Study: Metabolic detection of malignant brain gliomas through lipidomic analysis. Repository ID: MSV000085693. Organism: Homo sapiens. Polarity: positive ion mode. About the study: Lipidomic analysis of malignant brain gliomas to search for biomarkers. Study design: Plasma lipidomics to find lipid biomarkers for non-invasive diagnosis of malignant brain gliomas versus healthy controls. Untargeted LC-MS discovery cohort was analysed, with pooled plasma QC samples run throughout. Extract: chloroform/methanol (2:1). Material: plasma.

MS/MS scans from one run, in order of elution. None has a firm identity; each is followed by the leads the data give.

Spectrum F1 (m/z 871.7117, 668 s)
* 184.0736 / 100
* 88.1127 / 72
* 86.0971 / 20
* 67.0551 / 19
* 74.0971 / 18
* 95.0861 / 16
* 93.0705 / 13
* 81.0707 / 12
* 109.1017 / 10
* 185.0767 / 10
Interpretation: By mass alone: 109.1017 C8H13+, 95.0861 C7H11+, 93.0705 C7H9+, 88.1127 C5H14N+, 86.0971 C5H12N+, 81.0707 C6H9+, 74.0971 C4H12N+, 67.0551 C5H7+. No formula scored well. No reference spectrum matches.

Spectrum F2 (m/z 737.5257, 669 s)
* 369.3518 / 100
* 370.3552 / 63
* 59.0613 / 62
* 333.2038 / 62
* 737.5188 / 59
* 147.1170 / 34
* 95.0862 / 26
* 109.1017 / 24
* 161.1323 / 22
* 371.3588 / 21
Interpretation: By mass alone: 147.1170 C11H15+, 109.1017 C8H13+, 95.0862 C7H11+, 59.0613 C2H7N2+. No formula scored well. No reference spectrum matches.

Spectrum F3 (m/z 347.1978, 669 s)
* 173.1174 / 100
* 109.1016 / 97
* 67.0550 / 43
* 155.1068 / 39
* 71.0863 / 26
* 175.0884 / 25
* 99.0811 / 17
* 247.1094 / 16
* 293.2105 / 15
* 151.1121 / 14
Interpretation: By mass alone: 109.1016 C8H13+, 99.0811 C6H11O+, 71.0863 C5H11+, 67.0550 C5H7+. Candidate ion formulas, none certain: C17H32O5P+, score 0.30. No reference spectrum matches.

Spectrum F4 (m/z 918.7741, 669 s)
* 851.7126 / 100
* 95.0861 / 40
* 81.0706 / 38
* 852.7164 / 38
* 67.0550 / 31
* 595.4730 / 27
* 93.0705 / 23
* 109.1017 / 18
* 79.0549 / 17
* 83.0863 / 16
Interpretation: By mass alone: 109.1017 C8H13+, 95.0861 C7H11+, 93.0705 C7H9+, 83.0863 C6H11+, 81.0706 C6H9+, 79.0549 C6H7+, 67.0550 C5H7+. No formula scored well. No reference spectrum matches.

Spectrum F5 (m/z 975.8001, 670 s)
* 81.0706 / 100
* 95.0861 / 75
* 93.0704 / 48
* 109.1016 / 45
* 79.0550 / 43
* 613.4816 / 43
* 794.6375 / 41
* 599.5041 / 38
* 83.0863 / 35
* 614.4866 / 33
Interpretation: By mass alone: 109.1016 C8H13+, 95.0861 C7H11+, 93.0704 C7H9+, 83.0863 C6H11+, 81.0706 C6H9+, 79.0550 C6H7+. No formula scored well. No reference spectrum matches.

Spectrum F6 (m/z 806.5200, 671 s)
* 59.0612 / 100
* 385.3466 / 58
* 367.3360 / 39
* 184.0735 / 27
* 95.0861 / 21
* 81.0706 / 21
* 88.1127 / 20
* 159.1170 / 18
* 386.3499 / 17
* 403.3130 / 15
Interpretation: By mass alone: 159.1170 C12H15+, 95.0861 C7H11+, 88.1127 C5H14N+, 81.0706 C6H9+, 59.0612 C2H7N2+. No formula scored well. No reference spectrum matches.

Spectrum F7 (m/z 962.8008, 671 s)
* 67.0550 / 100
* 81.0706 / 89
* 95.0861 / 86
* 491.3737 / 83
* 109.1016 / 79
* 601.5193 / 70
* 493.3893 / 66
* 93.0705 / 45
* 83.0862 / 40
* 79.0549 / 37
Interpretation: By mass alone: 109.1016 C8H13+, 95.0861 C7H11+, 93.0705 C7H9+, 83.0862 C6H11+, 81.0706 C6H9+, 79.0549 C6H7+, 67.0550 C5H7+. No formula scored well. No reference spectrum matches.

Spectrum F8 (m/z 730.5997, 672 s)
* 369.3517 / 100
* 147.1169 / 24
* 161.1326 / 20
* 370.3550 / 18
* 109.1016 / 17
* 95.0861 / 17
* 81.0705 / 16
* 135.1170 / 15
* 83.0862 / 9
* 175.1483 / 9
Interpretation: By mass alone: 161.1326 C12H17+, 147.1169 C11H15+, 135.1170 C10H15+, 109.1016 C8H13+, 95.0861 C7H11+, 83.0862 C6H11+, 81.0705 C6H9+. Candidate ion formulas, none certain: C45H80NO6+, score 0.36. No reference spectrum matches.

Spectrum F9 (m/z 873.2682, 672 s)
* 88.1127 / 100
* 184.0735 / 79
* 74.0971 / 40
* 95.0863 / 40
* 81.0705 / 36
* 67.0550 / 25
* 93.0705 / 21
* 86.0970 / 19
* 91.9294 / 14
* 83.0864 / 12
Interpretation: By mass alone: 95.0863 C7H11+, 93.0705 C7H9+, 88.1127 C5H14N+, 86.0970 C5H12N+, 83.0864 C6H11+, 81.0705 C6H9+, 74.0971 C4H12N+, 67.0550 C5H7+. No formula scored well. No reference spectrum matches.

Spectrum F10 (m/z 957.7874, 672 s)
* 81.0706 / 100 (C6H9+)
* 67.0550 / 100 (C5H7+)
* 95.0860 / 97 (C7H11+)
* 575.5027 / 96
* 109.1016 / 95 (C8H13+)
* 921.7139 / 72
* 93.0705 / 65 (C7H9+)
* 83.0861 / 48 (C6H11+)
* 107.0862 / 45 (C8H11+)
* 491.3737 / 44
Interpretation: Tentative composition C58H105N2O8+. Another ion of the same compound would help confirm this. Estimated probability 0.58.

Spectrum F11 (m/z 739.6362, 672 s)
* 59.0613 / 100 (C2H7N2+)
* 369.3518 / 12 (C27H45+)
* 703.5623 / 11
* 335.2189 / 7
* 147.1168 / 4 (C11H15+)
* 81.0707 / 4 (C6H9+)
Interpretation: Tentative composition C47H83N2O4+. Another ion of the same compound would help confirm this. Estimated probability 0.66.

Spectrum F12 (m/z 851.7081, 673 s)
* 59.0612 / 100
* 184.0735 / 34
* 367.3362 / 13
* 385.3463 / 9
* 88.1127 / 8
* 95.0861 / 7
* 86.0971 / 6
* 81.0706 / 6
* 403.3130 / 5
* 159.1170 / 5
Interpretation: By mass alone: 159.1170 C12H15+, 95.0861 C7H11+, 88.1127 C5H14N+, 86.0971 C5H12N+, 81.0706 C6H9+, 59.0612 C2H7N2+. No formula scored well. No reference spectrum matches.

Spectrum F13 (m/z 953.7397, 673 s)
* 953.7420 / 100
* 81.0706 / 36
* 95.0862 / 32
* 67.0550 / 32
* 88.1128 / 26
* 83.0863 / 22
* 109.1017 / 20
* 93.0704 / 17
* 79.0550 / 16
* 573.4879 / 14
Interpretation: By mass alone: 109.1017 C8H13+, 95.0862 C7H11+, 93.0704 C7H9+, 88.1128 C5H14N+, 83.0863 C6H11+, 81.0706 C6H9+, 79.0550 C6H7+, 67.0550 C5H7+. No formula scored well. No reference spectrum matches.

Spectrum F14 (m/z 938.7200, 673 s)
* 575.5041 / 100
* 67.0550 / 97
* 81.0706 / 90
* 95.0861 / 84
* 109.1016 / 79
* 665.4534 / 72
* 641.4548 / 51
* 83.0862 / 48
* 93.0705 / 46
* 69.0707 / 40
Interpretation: By mass alone: 109.1016 C8H13+, 95.0861 C7H11+, 93.0705 C7H9+, 83.0862 C6H11+, 81.0706 C6H9+, 69.0707 C5H9+, 67.0550 C5H7+. No formula scored well. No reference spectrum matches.

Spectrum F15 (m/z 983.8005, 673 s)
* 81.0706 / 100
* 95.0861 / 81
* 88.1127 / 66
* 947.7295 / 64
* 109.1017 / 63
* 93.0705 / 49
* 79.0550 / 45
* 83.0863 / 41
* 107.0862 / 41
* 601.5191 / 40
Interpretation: By mass alone: 109.1017 C8H13+, 107.0862 C8H11+, 95.0861 C7H11+, 93.0705 C7H9+, 88.1127 C5H14N+, 83.0863 C6H11+, 81.0706 C6H9+, 79.0550 C6H7+. No formula scored well. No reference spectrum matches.

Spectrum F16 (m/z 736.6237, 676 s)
* 369.3518 / 100 (C27H45+)
* 59.0612 / 63
* 147.1169 / 22 (C11H15+)
* 81.0706 / 22 (C6H9+)
* 161.1326 / 20 (C12H17+)
* 370.3553 / 20
* 95.0861 / 18 (C7H11+)
* 367.2453 / 15 (C28H31+)
* 109.1016 / 14 (C8H13+)
* 83.0861 / 13 (C6H11+)
Interpretation: C48H82NO4+; most likely C48H78O4 as [M+NH4]+. No structure assigned. Estimated probability 0.71.

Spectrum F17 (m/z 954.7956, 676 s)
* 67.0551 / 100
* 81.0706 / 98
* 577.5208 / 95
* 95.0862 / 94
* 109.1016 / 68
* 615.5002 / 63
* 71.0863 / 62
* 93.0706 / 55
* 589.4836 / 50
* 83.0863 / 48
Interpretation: By mass alone: 109.1016 C8H13+, 95.0862 C7H11+, 93.0706 C7H9+, 83.0863 C6H11+, 81.0706 C6H9+, 71.0863 C5H11+, 67.0551 C5H7+. No formula scored well. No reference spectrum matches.

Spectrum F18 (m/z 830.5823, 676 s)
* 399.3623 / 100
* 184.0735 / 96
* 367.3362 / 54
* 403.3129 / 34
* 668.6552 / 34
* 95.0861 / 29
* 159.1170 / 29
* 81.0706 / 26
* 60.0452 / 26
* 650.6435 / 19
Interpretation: By mass alone: 159.1170 C12H15+, 95.0861 C7H11+, 81.0706 C6H9+, 60.0452 C2H6NO+. No formula scored well. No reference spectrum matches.

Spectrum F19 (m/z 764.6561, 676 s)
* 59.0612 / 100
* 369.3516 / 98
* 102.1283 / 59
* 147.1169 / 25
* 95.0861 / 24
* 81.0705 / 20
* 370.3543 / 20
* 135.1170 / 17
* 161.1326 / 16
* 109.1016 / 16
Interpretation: By mass alone: 161.1326 C12H17+, 147.1169 C11H15+, 135.1170 C10H15+, 109.1016 C8H13+, 102.1283 C6H16N+, 95.0861 C7H11+, 81.0705 C6H9+, 59.0612 C2H7N2+. No formula scored well. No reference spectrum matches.

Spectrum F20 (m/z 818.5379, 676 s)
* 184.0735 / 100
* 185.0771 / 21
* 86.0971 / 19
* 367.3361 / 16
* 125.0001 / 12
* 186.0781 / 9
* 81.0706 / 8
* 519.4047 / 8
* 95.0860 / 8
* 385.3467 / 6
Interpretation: By mass alone: 95.0860 C7H11+, 86.0971 C5H12N+, 81.0706 C6H9+. No formula scored well. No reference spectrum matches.

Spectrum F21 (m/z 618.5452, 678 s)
* 369.3518 / 100 (C27H45+)
* 147.1170 / 21 (C11H15+)
* 161.1326 / 18 (C12H17+)
* 370.3550 / 17
* 554.4935 / 15 (C37H64NO2+ loss of C2H8O2)
* 109.1016 / 15 (C8H13+)
* 95.0861 / 14 (C7H11+)
* 135.1170 / 13 (C10H15+)
* 81.0706 / 12 (C6H9+)
* 175.1482 / 9 (C13H19+)
Interpretation: Tentative composition C39H72NO4+. Estimated probability 0.78.

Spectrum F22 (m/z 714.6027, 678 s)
* 369.3518 / 100 (C27H45+)
* 147.1169 / 37 (C11H15+)
* 161.1325 / 35 (C12H17+)
* 95.0861 / 33 (C7H11+)
* 81.0706 / 29 (C6H9+)
* 109.1016 / 28 (C8H13+)
* 135.1170 / 25 (C10H15+)
* 370.3550 / 20
* 107.0860 / 15 (C8H11+)
* 175.1481 / 15 (C13H19+)
Interpretation: Tentative composition C45H80NO5+. This scan alone may not settle the call. Estimated probability 0.72.

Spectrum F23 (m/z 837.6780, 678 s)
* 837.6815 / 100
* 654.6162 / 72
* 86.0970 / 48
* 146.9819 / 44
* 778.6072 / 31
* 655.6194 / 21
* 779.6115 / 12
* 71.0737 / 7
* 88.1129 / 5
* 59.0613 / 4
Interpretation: Precursor loses C3H9N to 778.6072. By mass alone: 88.1129 C5H14N+, 86.0970 C5H12N+, 59.0613 C2H7N2+. No formula scored well. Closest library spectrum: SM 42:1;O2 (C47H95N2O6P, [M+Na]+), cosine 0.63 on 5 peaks; too weak to name it.

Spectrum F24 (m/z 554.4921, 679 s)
* 369.3518 / 100 (C27H45+ loss of C10H19NO2)
* 554.4933 / 59 (C37H64NO2+ precursor)
* 147.1171 / 35 (C11H15+)
* 161.1326 / 27 (C12H17+)
* 109.1017 / 25 (C8H13+)
* 95.0861 / 25 (C7H11+)
* 135.1169 / 22 (C10H15+)
* 81.0706 / 20 (C6H9+)
* 186.1494 / 18 (C10H20NO2+)
* 149.1326 / 15 (C11H17+)
Interpretation: Tentative composition C37H64NO2+. Estimated probability 0.53.

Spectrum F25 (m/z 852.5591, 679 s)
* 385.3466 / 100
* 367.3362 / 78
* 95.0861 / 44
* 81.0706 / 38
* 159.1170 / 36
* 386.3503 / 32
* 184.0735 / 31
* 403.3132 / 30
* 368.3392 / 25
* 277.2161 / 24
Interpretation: By mass alone: 159.1170 C12H15+, 95.0861 C7H11+, 81.0706 C6H9+. No formula scored well. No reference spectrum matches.

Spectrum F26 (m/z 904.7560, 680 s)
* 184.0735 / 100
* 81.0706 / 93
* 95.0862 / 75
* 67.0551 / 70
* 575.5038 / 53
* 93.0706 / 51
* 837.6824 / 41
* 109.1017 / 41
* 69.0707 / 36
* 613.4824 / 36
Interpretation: By mass alone: 109.1017 C8H13+, 95.0862 C7H11+, 93.0706 C7H9+, 81.0706 C6H9+, 69.0707 C5H9+, 67.0551 C5H7+. No formula scored well. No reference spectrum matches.

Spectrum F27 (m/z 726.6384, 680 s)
* 369.3517 / 100 (C27H45+)
* 726.6417 / 48 (C47H84NO4+ precursor)
* 147.1170 / 15 (C11H15+)
* 81.0704 / 15 (C6H9+)
* 370.3557 / 15
* 95.0860 / 13 (C7H11+)
* 161.1325 / 13 (C12H17+)
* 83.0863 / 11 (C6H11+)
* 109.1016 / 11 (C8H13+)
* 367.3354 / 11 (C27H43+)
Interpretation: C47H84NO4+; most likely C47H80O4 as [M+NH4]+. No structure assigned. Likely class: Steroids and steroid derivatives. Estimated probability 0.91.

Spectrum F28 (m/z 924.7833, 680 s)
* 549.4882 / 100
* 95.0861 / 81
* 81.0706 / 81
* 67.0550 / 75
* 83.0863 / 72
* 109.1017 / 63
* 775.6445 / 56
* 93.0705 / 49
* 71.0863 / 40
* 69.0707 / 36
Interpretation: By mass alone: 109.1017 C8H13+, 95.0861 C7H11+, 93.0705 C7H9+, 83.0863 C6H11+, 81.0706 C6H9+, 71.0863 C5H11+, 69.0707 C5H9+, 67.0550 C5H7+. No formula scored well. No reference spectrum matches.

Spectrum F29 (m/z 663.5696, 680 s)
* 369.3517 / 100 (C27H45+)
* 81.0706 / 37 (C6H9+)
* 95.0861 / 37 (C7H11+)
* 147.1169 / 31 (C11H15+)
* 161.1326 / 28 (C12H17+)
* 109.1016 / 25 (C8H13+)
* 663.5707 / 23 (C45H75O3+ precursor)
* 135.1171 / 21 (C10H15+)
* 370.3553 / 16
* 69.0706 / 16 (C5H9+)
Interpretation: C45H75O3+; most likely C45H74O3 as [M+H]+. No structure assigned. Likely class: Steroids and steroid derivatives. Estimated probability 0.95.

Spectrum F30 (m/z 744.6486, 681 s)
* 369.3518 / 100 (C27H45+)
* 370.3553 / 21
* 147.1169 / 19 (C11H15+)
* 161.1326 / 16 (C12H17+)
* 109.1016 / 13 (C8H13+)
* 95.0861 / 11 (C7H11+)
* 135.1170 / 11 (C10H15+)
* 83.0863 / 11 (C6H11+)
* 81.0706 / 10 (C6H9+)
* 175.1481 / 7 (C13H19+)
Interpretation: C47H86NO5+; most likely C47H82O5 as [M+NH4]+. No structure assigned. Estimated probability 0.78.

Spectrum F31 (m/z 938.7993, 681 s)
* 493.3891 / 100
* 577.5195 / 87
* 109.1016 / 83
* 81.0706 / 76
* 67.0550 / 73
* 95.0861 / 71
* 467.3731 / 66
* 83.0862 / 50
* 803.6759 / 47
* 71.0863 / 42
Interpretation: By mass alone: 109.1016 C8H13+, 95.0861 C7H11+, 83.0862 C6H11+, 81.0706 C6H9+, 71.0863 C5H11+, 67.0550 C5H7+. No formula scored well. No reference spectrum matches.

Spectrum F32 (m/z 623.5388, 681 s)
* 369.3517 / 100 (C27H45+)
* 147.1169 / 37 (C11H15+)
* 161.1325 / 30 (C12H17+)
* 95.0861 / 29 (C7H11+)
* 109.1016 / 26 (C8H13+)
* 81.0705 / 26 (C6H9+)
* 135.1170 / 22 (C10H15+)
* 264.2684 / 19
* 370.3548 / 16
* 121.1015 / 14 (C9H13+)
Interpretation: A weak lead: CE 15:2;O, C42H70O3, [M+H]+. Estimated probability 0.53.

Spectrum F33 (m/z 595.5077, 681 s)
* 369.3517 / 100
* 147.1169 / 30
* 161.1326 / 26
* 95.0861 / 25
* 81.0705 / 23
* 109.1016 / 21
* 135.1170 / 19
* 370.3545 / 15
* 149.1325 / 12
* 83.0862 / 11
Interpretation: Candidate ion formulas, none certain: C40H67O3+, score 0.67. Top candidate: [M+H]+ of C40H66O3. Under C40H67O3+: fragment formulas: 369.3517 C27H45+, 161.1326 C12H17+, 149.1325 C11H17+, 147.1169 C11H15+, 135.1170 C10H15+, 109.1016 C8H13+, 95.0861 C7H11+, 83.0862 C6H11+, 81.0705 C6H9+. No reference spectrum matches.

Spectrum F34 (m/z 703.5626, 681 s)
* 703.5634 / 100 (C45H76NaO4+ precursor)
* 335.2194 / 69 (C18H32NaO4+)
* 88.1126 / 7
* 336.2232 / 6
* 369.3521 / 6
* 95.0860 / 6 (C7H11+)
* 81.0707 / 4 (C6H9+)
* 147.1175 / 4 (C11H15+)
* 135.1176 / 3 (C10H15+)
* 161.1329 / 3 (C12H17+)
Interpretation: C45H76NaO4+; most likely C45H76O4 as [M+Na]+. No structure assigned. Likely class: Steroids and steroid derivatives. Estimated probability 0.79.
